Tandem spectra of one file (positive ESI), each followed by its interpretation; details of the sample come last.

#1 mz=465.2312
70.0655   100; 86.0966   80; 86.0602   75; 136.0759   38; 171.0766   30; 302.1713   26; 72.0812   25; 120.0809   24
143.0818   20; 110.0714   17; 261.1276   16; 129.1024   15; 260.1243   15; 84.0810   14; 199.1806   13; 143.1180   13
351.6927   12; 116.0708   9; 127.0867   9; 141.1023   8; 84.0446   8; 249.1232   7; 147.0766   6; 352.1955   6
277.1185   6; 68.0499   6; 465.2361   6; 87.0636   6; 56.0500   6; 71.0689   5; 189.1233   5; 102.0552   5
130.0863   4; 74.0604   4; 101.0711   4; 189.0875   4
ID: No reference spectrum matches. Tentative formulas, best first: C17H33N6O9+ (score 0.13, explains 92%). By mass alone: 171.0766 C7H11N2O3+, 147.0766 C5H11N2O3+, 143.1180 C7H15N2O+, 143.0818 C6H11N2O2+, 141.1023 C7H13N2O+, 136.0759 C8H10NO+, 129.1024 C6H13N2O+, 127.0867 C6H11N2O+, 120.0809 C8H10N+, 116.0708 C5H10NO2+, 110.0714 C5H8N3+, 86.0966 C5H12N+, 86.0602 C4H8NO+, 84.0810 C5H10N+, 84.0446 C4H6NO+, 72.0812 C4H10N+, 70.0655 C4H8N+, 68.0499 C4H6N+, 56.0500 C3H6N+. Commonly read as 136.0759 (tyrosine immonium), 120.0809 (phenylalanine immonium), 110.0714 (histidine immonium), though other structures fit. tR 1.1 min.

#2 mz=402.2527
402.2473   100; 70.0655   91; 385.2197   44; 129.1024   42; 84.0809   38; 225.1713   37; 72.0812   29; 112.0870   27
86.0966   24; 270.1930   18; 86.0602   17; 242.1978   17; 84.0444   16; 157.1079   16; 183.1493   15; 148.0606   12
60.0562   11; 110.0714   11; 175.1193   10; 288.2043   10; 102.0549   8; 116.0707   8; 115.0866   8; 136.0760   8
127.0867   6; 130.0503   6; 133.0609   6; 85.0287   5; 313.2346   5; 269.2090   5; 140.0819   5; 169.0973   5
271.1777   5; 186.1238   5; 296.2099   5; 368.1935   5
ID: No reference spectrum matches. Formula: undetermined. By mass alone: 169.0973 C8H13N2O2+, 148.0606 C5H10NO4+, 140.0819 C6H10N3O+, 136.0760 C8H10NO+, 130.0503 C5H8NO3+, 129.1024 C6H13N2O+, 127.0867 C6H11N2O+, 116.0707 C5H10NO2+, 115.0866 C5H11N2O+, 112.0870 C5H10N3+, 110.0714 C5H8N3+, 102.0549 C4H8NO2+, 86.0966 C5H12N+, 86.0602 C4H8NO+, 85.0287 C4H5O2+, 84.0809 C5H10N+, 84.0444 C4H6NO+, 72.0812 C4H10N+, 70.0655 C4H8N+. Commonly read as 86.0966 (leucine or isoleucine immonium), 84.0809 (lysine or pipecolate immonium), 84.0444 (glutamate or glutamine fragment), though other structures fit. tR 1.1 min.

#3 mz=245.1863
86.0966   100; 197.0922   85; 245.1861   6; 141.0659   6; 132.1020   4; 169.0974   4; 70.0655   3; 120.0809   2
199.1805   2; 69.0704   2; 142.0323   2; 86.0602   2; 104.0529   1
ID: [M+H]+ of C12H24N2O3; a weak lead is Leucylleucine, CC(C)CC(N)C(=O)NC(CC(C)C)C(=O)O or something close to it. Class: Carboxylic acids and derivatives. Estimated probability 0.56. tR 2.9 min.
Ranked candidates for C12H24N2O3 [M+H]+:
  0.23 Leucylleucine, CC(C)CC(N)C(=O)NC(CC(C)C)C(=O)O
  0.12 H-Leu-Ile-OH, CCC(C)C(NC(=O)C(N)CC(C)C)C(=O)O
  0.06 H-Ile-Leu-OH, CCC(C)C(N)C(=O)NC(CC(C)C)C(=O)O
  0.03 2-[[(2S)-2-amino-4-methylpentanoyl]amino]hexanoic acid, CCCCC(NC(=O)C(N)CC(C)C)C(=O)O
  0.03 2-(2-aminohexanoylamino)-4-methylpentanoic acid, CCCCC(N)C(=O)NC(CC(C)C)C(=O)O
  0.53 other
Peak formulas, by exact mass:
  m/z 245.1861 C12H25N2O3+ (precursor)
  m/z 132.1020 C6H14NO2+
  m/z 86.0966 C5H12N+

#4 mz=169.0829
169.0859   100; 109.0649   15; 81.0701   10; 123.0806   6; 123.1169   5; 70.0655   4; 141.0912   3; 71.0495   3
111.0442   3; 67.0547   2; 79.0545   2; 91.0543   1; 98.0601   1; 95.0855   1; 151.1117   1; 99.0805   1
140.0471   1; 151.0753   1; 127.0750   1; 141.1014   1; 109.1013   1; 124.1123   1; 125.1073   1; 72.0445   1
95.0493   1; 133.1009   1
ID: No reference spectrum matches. Formula: undetermined. By mass alone: 111.0442 C6H7O2+, 99.0805 C6H11O+, 98.0601 C5H8NO+, 71.0495 C4H7O+. tR 8.2 min.

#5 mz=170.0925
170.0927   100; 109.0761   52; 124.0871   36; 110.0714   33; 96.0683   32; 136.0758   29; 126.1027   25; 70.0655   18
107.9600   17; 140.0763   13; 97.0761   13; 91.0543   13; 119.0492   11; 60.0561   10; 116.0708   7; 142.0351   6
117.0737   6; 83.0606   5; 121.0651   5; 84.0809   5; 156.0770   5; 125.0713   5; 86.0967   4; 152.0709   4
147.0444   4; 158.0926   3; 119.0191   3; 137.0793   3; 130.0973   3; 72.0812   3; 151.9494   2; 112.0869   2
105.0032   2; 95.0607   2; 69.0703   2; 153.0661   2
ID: Tentatively 3-methylhistidine, Cn1cncc1CC(N)C(=O)O (C7H11N3O2, [M+H]+). Estimated probability 0.57. tR 1.1 min.
Ranked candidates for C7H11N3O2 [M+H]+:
  0.57 3-methylhistidine, Cn1cncc1CC(N)C(=O)O
  0.06 1-Methyl-L-histidine, Cn1cnc(CC(N)C(=O)O)c1
  0.37 other
Peak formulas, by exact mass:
  m/z 170.0927 C7H12N3O2+ (precursor)
  m/z 156.0770 C6H10N3O2+ (loss of CH2)
  m/z 126.1027 C6H12N3+ (loss of CO2)
  m/z 125.0713 C6H9N2O+ (loss of CH3NO)
  m/z 124.0871 C6H10N3+ (loss of CH2O2)
  m/z 116.0708 C5H10NO2+ (loss of C2H2N2)
  m/z 112.0869 C5H10N3+ (loss of C2H2O2)
  m/z 110.0714 C5H8N3+ (loss of C2H4O2)
  m/z 109.0761 C6H9N2+ (loss of CH3NO2)
  m/z 97.0761 C5H9N2+ (loss of C2H3NO2)
  m/z 86.0967 C5H12N+ (loss of C2N2O2)
  m/z 84.0809 C5H10N+ (loss of C2H2N2O2)
  m/z 83.0606 C4H7N2+ (loss of C3H5NO2)
  m/z 72.0812 C4H10N+ (loss of C3H2N2O2)
  m/z 70.0655 C4H8N+

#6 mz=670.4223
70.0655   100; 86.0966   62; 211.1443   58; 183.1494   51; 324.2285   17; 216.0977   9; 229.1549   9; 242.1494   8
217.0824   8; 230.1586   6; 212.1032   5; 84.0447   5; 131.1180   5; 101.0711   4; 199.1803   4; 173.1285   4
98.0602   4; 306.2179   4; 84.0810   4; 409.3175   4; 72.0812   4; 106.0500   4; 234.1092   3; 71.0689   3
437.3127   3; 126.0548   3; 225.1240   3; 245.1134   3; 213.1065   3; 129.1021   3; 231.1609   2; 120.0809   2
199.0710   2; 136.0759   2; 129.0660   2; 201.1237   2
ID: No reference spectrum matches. Tentative formulas, best first: C41H56N3O5+ (score 0.11, explains 97%). By mass alone: 86.0966 C5H12N+, 70.0655 C4H8N+. Commonly read as 86.0966 (leucine or isoleucine immonium), 70.0655 (proline immonium), though other structures fit. tR 5.7 min.

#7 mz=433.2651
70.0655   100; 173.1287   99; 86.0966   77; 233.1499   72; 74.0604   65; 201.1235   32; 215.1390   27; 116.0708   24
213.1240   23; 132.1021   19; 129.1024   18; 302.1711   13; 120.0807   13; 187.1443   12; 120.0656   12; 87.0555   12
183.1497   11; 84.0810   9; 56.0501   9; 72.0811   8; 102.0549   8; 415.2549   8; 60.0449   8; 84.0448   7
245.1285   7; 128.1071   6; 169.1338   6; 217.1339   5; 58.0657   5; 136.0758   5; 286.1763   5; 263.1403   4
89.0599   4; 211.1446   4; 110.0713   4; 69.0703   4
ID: Likely formula C19H36N4O7 ([M+H]+, ion C19H37N4O7+). Estimated probability 0.84. tR 5.2 min.
Peak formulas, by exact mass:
  m/z 415.2549 C19H35N4O6+ (loss of H2O)
  m/z 302.1711 C13H24N3O5+
  m/z 286.1763 C13H24N3O4+
  m/z 233.1499 C10H21N2O4+
  m/z 217.1339 C13H17N2O+
  m/z 215.1390 C10H19N2O3+
  m/z 213.1240 C10H17N2O3+
  m/z 201.1235 C9H17N2O3+
  m/z 187.1443 C9H19N2O2+
  m/z 183.1497 C10H19N2O+
  m/z 173.1287 C8H17N2O2+
  m/z 169.1338 C9H17N2O+
  m/z 136.0758 C8H10NO+
  m/z 132.1021 C6H14NO2+
  m/z 129.1024 C6H13N2O+
  m/z 128.1071 C7H14NO+
  m/z 120.0807 C8H10N+
  m/z 120.0656 C4H10NO3+
  m/z 116.0708 C5H10NO2+
  m/z 102.0549 C4H8NO2+
  m/z 89.0599 C4H9O2+
  m/z 87.0555 C3H7N2O+
  m/z 86.0966 C5H12N+
  m/z 84.0810 C5H10N+
  m/z 84.0448 C4H6NO+
  m/z 74.0604 C3H8NO+
  m/z 72.0811 C4H10N+
  m/z 70.0655 C4H8N+
  m/z 60.0449 C2H6NO+
  m/z 58.0657 C3H8N+
  m/z 56.0501 C3H6N+

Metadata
Source: Bacteroides thetaiotaomicron
MS platform: Q Exactive
Strain: VPI-5482
Time: 72 h
Method: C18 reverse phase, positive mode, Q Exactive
Extract: C18 SPE, methanol-water (1:1)
Treatment: Burger extract
Medium: PSB
Data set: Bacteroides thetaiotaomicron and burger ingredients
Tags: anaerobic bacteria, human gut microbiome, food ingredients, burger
